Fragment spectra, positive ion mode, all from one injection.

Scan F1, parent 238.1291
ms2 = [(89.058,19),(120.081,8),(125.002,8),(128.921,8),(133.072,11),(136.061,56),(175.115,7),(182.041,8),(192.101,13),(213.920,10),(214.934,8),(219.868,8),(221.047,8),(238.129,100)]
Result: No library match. No formula scored well. It comes off at 0.9 min.

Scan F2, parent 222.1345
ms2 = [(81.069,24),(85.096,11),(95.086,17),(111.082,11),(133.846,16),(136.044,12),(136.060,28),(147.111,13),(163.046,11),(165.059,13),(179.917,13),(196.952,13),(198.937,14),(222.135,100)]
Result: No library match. No formula scored well. It comes off at 1.0 min.

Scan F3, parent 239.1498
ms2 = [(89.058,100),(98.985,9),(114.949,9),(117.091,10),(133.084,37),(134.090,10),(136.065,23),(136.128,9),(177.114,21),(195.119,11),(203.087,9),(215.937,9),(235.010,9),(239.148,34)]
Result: Ion formula probably C10H23O6+. A better scan would help confirm this. Much of the strong signal is not assigned to this ion. It comes off at 1.8 min.

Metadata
Sample origin: Homo sapiens
MS platform: maXis
Material: feces (swab extract)
Extract: 90% ethanol
Dataset: AMG 500 09202016
MassIVE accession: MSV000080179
